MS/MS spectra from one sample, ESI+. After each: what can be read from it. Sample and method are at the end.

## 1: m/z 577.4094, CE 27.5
strong (>30%): 55.0551 [C4H7+] 67.0550 [C5H7+] 79.0549 [C6H7+] 81.0706 [C6H9+] 91.0547 [C7H7+] 93.0703 [C7H9+] 95.0860 [C7H11+] 105.0702 [C8H9+] 107.0859 [C8H11+] 109.1015 [C8H13+] 119.0858 [C9H11+] 131.0860 [C10H11+] 527.3723 [C33H51O5+ (CH6O2 lost)] 545.3840 [C33H53O6+ (CH4O lost)]
medium (5-30%): 69.0707 [C5H9+] 121.1012 [C9H13+] 133.1009 [C10H13+] 147.1167 [C11H15+]
Annotation: Likely formula C34H56O7 ([M+H]+, ion C34H57O7+). Estimated probability 0.76.

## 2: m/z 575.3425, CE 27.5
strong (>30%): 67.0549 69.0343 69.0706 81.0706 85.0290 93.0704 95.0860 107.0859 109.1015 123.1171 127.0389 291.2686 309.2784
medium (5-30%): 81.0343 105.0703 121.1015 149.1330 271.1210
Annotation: Fragments with one fitting formula: 149.1330 C11H17+, 127.0389 C6H7O3+, 123.1171 C9H15+, 121.1015 C9H13+, 109.1015 C8H13+, 107.0859 C8H11+, 105.0703 C8H9+, 95.0860 C7H11+.

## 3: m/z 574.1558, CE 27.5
strong (>30%): 175.0390 [C10H7O3+] 178.0499 [C9H8NO3+] 206.0448 [C10H8NO4+] 207.0652 [C11H11O4+]
medium (5-30%): 91.0548 [C7H7+] 119.0494 [C8H7O+] 147.0440 [C9H7O2+] 368.0973 [C16H18NO9+]
Annotation: Tentative composition C27H28NO13+. Estimated probability 0.51.

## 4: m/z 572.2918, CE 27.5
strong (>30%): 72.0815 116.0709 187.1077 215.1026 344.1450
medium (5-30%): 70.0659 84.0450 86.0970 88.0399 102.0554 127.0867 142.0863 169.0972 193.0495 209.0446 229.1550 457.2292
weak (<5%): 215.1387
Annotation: Fragments with one fitting formula: 169.0972 C8H13N2O2+, 142.0863 C7H12NO2+, 127.0867 C6H11N2O+, 116.0709 C5H10NO2+, 102.0554 C4H8NO2+.

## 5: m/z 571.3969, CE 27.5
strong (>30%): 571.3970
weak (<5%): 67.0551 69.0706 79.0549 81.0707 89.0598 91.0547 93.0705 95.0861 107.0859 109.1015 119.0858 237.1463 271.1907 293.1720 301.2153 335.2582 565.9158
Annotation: Fragments with one fitting formula: 119.0858 C9H11+, 109.1015 C8H13+, 107.0859 C8H11+, 91.0547 C7H7+, 89.0598 C4H9O2+.

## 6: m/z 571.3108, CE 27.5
strong (>30%): 69.0707 [C5H9+] 81.0705 [C6H9+] 93.0704 [C7H9+] 95.0860 [C7H11+] 107.0859 [C8H11+] 109.1016 [C8H13+]
medium (5-30%): 55.0551 [C4H7+] 67.0550 [C5H7+] 69.0342 [C4H5O+] 97.0654 [C6H9O+] 97.1016 [C7H13+] 105.0703 [C8H9+] 119.0859 [C9H11+] 121.1014 [C9H13+] 123.1171 [C9H15+] 139.1119 [C9H15O+] 149.1326 [C11H17+] 151.1481 [C11H19+]
Annotation: Likely formula C29H46O11 ([M+H]+, ion C29H47O11+). Estimated probability 0.84.

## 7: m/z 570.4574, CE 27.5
strong (>30%): 57.0707 [C4H9+] 71.0863 [C5H11+] 85.1018 [C6H13+] 89.0603 [C4H9O2+] 133.0860 [C6H13O3+]
medium (5-30%): 67.0551 [C5H7+] 69.0706 [C5H9+] 81.0706 [C6H9+] 87.0446 [C4H7O2+] 99.1173 [C7H15+] 113.1328 [C8H17+] 177.1122 [C8H17O4+] 371.2271 [C16H35O9+ (C13H29N lost)] 553.4309 [C29H61O9+ (NH3 lost)]
weak (<5%): 73.0657 [C4H9O+] 117.0913 [C6H13O2+] 271.2639 [C17H35O2+] 283.1754 [C12H27O7+]
Annotation: [M+NH4]+ of C29H60O9; a weak lead is CCCCCCCCCCCCCOCCOCCOCCOCCOCCOCCOCCOCCO or something close to it. Class: Organooxygen compounds. Estimated probability 0.52.
Candidates for C29H60O9 [M+NH4]+, with the chance of each: CCCCCCCCCCCCCOCCOCCOCCOCCOCCOCCOCCOCCO, p=41%; CC(C)CCCCCCCCCCOCCOCCOCCOCCOCCOCCOCCOCCO, p=10%; none of these, p=49%

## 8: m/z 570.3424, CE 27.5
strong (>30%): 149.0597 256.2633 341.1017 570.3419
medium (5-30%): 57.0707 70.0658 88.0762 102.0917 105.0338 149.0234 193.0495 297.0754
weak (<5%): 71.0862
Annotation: Candidate ion formulas, none certain: C33H48NO7+ 0.83. Under C33H48NO7+: fragment formulas: 341.1017 C19H17O6+, 297.0754 C17H13O5+, 256.2633 C16H34NO+, 193.0495 C10H9O4+, 149.0597 C9H9O2+, 149.0234 C8H5O3+, 105.0338 C7H5O+, 102.0917 C5H12NO+, 88.0762 C4H10NO+, 71.0862 C5H11+, 70.0658 C4H8N+, 57.0707 C4H9+.

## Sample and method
Source given for the study: Hemerocallis fulva
MS platform: Q Exactive
Data set: Reference metabolome of Hemerocallis fulva, several tissues, redundant spectra removed
